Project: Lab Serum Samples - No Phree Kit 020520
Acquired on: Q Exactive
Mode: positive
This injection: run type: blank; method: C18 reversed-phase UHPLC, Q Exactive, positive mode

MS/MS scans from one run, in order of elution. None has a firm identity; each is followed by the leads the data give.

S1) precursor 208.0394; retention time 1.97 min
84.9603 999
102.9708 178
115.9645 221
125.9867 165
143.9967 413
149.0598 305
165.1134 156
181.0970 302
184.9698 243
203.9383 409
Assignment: Likely calcium adduct ion: CaC7H10N3O2+. This scan alone may not settle the call. Estimated probability 0.79.

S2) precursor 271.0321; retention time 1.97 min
84.9602 140
92.0498 83 C6H6N+ (*c1ccc(N)cc1)
108.0447 264 C6H6NO+
156.0114 999 C6H6NO2S+ (*S(=O)(=O)c1ccc(N)cc1)
174.9004 82
192.9108 217
210.9215 98
238.9157 66
248.9010 132
271.0325 62 C9H11N4O2S2+ precursor
Assignment: [M+H]+ of C9H10N4O2S2, probably sulfamethizole, Cc1nnc(NS(=O)(=O)c2ccc(N)cc2)s1. Estimated probability 0.77.
Candidates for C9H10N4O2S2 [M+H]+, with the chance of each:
- sulfamethizole, Cc1nnc(NS(=O)(=O)c2ccc(N)cc2)s1 (0.77)
- Cc1nsc(NS(=O)(=O)c2ccc(N)cc2)n1 (0.07)
- something else (0.16)

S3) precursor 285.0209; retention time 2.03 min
63.0499 47
70.0659 48 C4H8N+
92.0501 142 C6H6N+ (*c1ccc(N)cc1)
108.0449 271 C6H6NO+
118.0721 43
122.0361 47 C5H4N3O+
156.0114 999 C6H6NO2S+ (*S(=O)(=O)c1ccc(N)cc1)
157.0143 58
280.9384 67
285.0214 149 C10H10ClN4O2S+ precursor
Assignment: [M+H]+ of C10H9ClN4O2S, probably Sulfachloropyridazine, Nc1ccc(S(=O)(=O)Nc2ccc(Cl)nn2)cc1. Estimated probability 0.90.
Candidates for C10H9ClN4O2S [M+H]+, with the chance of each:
- Sulfachloropyridazine, Nc1ccc(S(=O)(=O)Nc2ccc(Cl)nn2)cc1 (0.90)
- Sulfaclozine, Nc1ccc(S(=O)(=O)Nc2cncc(Cl)n2)cc1 (0.04)
- something else (0.06)

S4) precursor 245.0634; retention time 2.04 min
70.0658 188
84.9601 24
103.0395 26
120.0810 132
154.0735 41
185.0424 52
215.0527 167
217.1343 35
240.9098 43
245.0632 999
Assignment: Mass differences fit CH2O to 215.0527, C2H4O2 to 185.0424. Fragments with one fitting formula: 103.0395 C4H7O3+, 70.0658 C4H8N+.

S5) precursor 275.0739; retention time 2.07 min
84.9605 38
103.0394 114 C4H7O3+
121.0282 34 C7H5O2+
182.9905 23
185.0415 33
210.9502 53
215.0523 205
229.9272 23
245.0636 279 C8H14NaO7+ (CH2O lost)
275.0735 999 C9H16NaO8+ precursor
Assignment: Ion formula probably C9H16NaO8+. Estimated probability 0.62.
Candidates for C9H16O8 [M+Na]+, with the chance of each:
- acetyloxymethoxymethoxymethoxymethoxymethyl acetate, CC(=O)OCOCOCOCOCOC(C)=O (0.14)
- something else (0.86)

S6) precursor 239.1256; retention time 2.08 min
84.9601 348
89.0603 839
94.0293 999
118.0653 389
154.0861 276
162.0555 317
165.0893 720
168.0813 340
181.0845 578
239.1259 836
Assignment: Fragments with one fitting formula: 118.0653 C8H8N+, 89.0603 C4H9O2+.

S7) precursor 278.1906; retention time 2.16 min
64.9781 172
80.9485 239
91.0547 420 C7H7+
105.0702 365 C8H9+
117.0703 314 C9H9+
149.0235 150
155.0856 103 C12H11+
191.0858 134 C15H11+ (C5H13N lost)
233.1322 438
278.1898 999 C20H24N+ precursor
Assignment: The ion is C20H24N+. Estimated probability 1.00.

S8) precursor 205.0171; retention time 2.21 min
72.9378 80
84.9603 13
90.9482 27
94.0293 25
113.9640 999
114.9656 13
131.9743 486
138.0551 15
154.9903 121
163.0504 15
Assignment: Likely inorganic or metal-containing ion. Estimated probability 0.80.

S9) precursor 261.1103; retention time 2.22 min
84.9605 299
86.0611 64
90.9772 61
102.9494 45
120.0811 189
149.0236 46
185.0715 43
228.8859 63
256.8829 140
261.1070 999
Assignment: Fragments with one fitting formula: 120.0811 C8H10N+.

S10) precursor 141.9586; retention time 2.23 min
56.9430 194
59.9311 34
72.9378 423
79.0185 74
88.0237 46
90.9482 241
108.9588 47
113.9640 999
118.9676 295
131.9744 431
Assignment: Likely inorganic or metal-containing ion. Estimated probability 0.80.

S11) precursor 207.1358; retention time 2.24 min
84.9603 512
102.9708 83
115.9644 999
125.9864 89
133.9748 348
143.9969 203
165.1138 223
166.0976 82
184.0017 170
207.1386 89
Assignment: Fragments with one fitting formula: 166.0976 C8H12N3O+, 165.1138 C8H13N4+.

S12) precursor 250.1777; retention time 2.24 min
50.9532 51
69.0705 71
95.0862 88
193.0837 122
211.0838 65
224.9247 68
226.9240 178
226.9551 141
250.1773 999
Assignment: The ion is C13H25NNaO2+. This ion alone may not settle the call.

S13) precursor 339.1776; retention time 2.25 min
57.0709 59 C4H9+
73.0917 66
77.1063 71
95.0860 86 C7H11+
209.0786 117 C9H14NaO4+
273.8037 70
339.1776 999 C16H28NaO6+ precursor
Assignment: Ion formula probably C16H28NaO6+. Estimated probability 0.74.

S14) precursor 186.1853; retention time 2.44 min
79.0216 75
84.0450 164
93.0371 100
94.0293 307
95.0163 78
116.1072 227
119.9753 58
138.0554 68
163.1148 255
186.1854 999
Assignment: Ion C11H24NO+, likely [M+H]+ of C11H23NO; structure open.

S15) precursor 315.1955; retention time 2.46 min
52.0714 55
53.0718 56
149.0609 75 C9H9O2+
187.1119 999 C13H15O+
268.0964 169
315.1958 698 C20H27O3+ precursor
Assignment: Ion C20H27O3+, likely [M+H]+ of C20H26O3; structure open. Estimated probability 0.70.
Candidates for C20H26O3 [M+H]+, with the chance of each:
- CC(C)c1ccc2c(c1)C(=O)CC1C(C)(C(=O)O)CCCC21C (0.30)
- CCC1(CC=C2CCCc3cc(OC)ccc32)C(=O)CCC1O (0.06)
- something else (0.64)

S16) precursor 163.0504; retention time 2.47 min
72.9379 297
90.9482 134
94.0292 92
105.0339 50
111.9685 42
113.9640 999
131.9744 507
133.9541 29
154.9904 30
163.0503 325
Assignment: Ion formula probably C8H7N2O2+. Some main peaks are unassigned, so the spectrum may be mixed.

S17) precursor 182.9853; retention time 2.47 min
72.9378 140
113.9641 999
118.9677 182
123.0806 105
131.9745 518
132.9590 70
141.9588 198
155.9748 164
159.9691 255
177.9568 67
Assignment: Likely inorganic or metal-containing ion. Estimated probability 0.80.

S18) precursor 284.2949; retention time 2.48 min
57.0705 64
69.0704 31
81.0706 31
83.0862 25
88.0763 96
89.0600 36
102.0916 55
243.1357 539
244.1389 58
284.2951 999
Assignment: Ion C18H38NO+, likely [M+H]+ of C18H37NO; structure open.

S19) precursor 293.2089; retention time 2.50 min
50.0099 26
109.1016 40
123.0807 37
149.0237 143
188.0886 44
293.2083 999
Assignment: Fragments with one fitting formula: 109.1016 C8H13+.

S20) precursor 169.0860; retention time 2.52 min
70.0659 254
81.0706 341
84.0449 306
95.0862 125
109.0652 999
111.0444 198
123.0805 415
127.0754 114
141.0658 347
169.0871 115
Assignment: Mass differences fit C2H2O to 127.0754, CH2O2 to 123.0805, C2H4O2 to 109.0652, C2H2O3 to 95.0862. Fragments with one fitting formula: 141.0658 C6H9N2O2+, 127.0754 C7H11O2+, 123.0805 C8H11O+, 111.0444 C6H7O2+, 109.0652 C7H9O+, 95.0862 C7H11+, 81.0706 C6H9+.

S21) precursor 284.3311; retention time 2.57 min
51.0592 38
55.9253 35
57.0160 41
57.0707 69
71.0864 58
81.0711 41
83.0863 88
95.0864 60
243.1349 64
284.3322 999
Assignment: Ion formula probably C19H42N+.

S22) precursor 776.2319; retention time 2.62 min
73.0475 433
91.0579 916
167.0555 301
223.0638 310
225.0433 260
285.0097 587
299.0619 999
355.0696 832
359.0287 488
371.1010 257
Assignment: Likely siloxane background ion. Estimated probability 0.95.

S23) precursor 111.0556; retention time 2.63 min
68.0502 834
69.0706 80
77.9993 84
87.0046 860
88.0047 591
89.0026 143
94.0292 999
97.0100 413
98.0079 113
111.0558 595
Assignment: Ion C5H7N2O+, likely [M+H]+ of C5H6N2O; structure open.

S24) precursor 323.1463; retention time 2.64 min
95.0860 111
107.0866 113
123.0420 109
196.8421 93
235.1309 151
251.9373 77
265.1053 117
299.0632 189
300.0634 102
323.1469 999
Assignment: The ion is C15H24NaO6+. This scan alone may not settle the call.

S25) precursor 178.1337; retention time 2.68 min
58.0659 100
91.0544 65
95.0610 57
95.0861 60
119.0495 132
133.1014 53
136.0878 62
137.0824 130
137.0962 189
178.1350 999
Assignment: Mass differences fit C3H6 to 136.0878. Fragments with one fitting formula: 137.0962 C9H13O+, 136.0878 C7H10N3+, 133.1014 C10H13+, 95.0861 C7H11+, 95.0610 C5H7N2+, 91.0544 C7H7+, 58.0659 C3H8N+.

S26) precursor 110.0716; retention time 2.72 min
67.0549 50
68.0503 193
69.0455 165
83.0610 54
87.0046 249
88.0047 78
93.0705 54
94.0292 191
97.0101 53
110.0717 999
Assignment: Ion formula probably C5H8N3+.

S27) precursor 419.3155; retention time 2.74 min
57.0707 305 C4H9+
71.0862 669 C5H11+
85.1018 453 C6H13+
123.0424 38
149.0234 999 C8H5O3+
150.0270 32
167.0341 38
306.0278 30
395.4532 31
419.3110 44
Assignment: Ion C26H43O4+, likely [M+H]+ of C26H42O4; structure open. Estimated probability 0.99.
Candidates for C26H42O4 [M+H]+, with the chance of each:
- Diisononyl phthalate, CC(C)CCCCCCOC(=O)c1ccccc1C(=O)OCCCCCCC(C)C (0.30)
- Bis(3,5,5-trimethylhexyl) phthalate, CC(CCOC(=O)c1ccccc1C(=O)OCCC(C)CC(C)(C)C)CC(C)(C)C (0.05)
- bis(2,4-dimethylheptyl) benzene-1,2-dicarboxylate, CCCC(C)CC(C)COC(=O)c1ccccc1C(=O)OCC(C)CC(C)CCC (0.03)
- something else (0.62)

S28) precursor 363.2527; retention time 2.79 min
57.0707 999 C4H9+
90.9773 71
149.0235 917 C8H5O3+
150.0270 74
179.1057 55
186.1255 58
197.0495 65
251.1273 69
363.2518 95 C22H35O4+ precursor
Assignment: Tentatively Diheptyl phthalate, CCCCCCCOC(=O)c1ccccc1C(=O)OCCCCCCC or a related isomer (C22H34O4, [M+H]+). Estimated probability 0.64.
Candidates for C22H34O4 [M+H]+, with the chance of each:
- Diisoheptyl phthalate, CC(C)CCCCOC(=O)c1ccccc1C(=O)OCCCCC(C)C (0.30)
- Diheptyl phthalate, CCCCCCCOC(=O)c1ccccc1C(=O)OCCCCCCC (0.13)
- bis(4,4-dimethylpentyl) benzene-1,2-dicarboxylate, CC(C)(C)CCCOC(=O)c1ccccc1C(=O)OCCCC(C)(C)C (0.08)
- bis(2-ethylpentyl) benzene-1,2-dicarboxylate, CCCC(CC)COC(=O)c1ccccc1C(=O)OCC(CC)CCC (0.05)
- bis(4-methylhexyl) benzene-1,2-dicarboxylate, CCC(C)CCCOC(=O)c1ccccc1C(=O)OCCCC(C)CC (0.05)
- something else (0.39)

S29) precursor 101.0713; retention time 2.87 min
56.0503 56 C3H6N+ (CH3NO lost)
58.0659 29
59.0612 999 C2H7N2+ (C2H2O lost)
60.0452 129 C2H6NO+ (C2H3N lost)
60.0816 10
70.0658 15
73.0401 12
84.0813 40
101.0714 99 C4H9N2O+ precursor
Assignment: Ion C4H9N2O+, likely [M+H]+ of C4H8N2O; structure open. Estimated probability 0.80.

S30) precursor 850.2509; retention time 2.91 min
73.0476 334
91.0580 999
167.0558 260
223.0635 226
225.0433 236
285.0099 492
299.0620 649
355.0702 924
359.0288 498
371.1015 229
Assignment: Likely siloxane background ion. Estimated probability 0.95.

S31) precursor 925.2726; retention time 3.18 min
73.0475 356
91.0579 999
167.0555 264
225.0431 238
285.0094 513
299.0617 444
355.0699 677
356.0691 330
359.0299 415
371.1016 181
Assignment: Likely siloxane background ion. Estimated probability 0.95.

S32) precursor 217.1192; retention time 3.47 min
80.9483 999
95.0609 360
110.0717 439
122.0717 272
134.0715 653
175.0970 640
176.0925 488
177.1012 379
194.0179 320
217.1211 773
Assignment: Fragments with one fitting formula: 134.0715 C7H8N3+, 122.0717 C6H8N3+, 110.0717 C5H8N3+, 95.0609 C5H7N2+.

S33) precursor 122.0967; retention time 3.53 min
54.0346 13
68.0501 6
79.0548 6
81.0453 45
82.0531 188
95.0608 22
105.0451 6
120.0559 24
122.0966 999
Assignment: Ion formula probably C8H12N+.

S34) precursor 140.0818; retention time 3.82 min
82.0658 151 C5H8N+ (CH2N2O lost)
95.0608 139 C5H7N2+ (CH3NO lost)
97.0765 209 C5H9N2+ (HNCO lost)
98.0718 999 C4H8N3+ (C2H2O lost)
99.0558 152 C4H7N2O+ (C2H3N lost)
99.0924 168
116.9722 934
122.0715 561 C6H8N3+ (H2O lost)
123.0919 201
140.0819 585 C6H10N3O+ precursor
Assignment: Ion C6H10N3O+, likely [M+H]+ of C6H9N3O; structure open. Estimated probability 0.84.
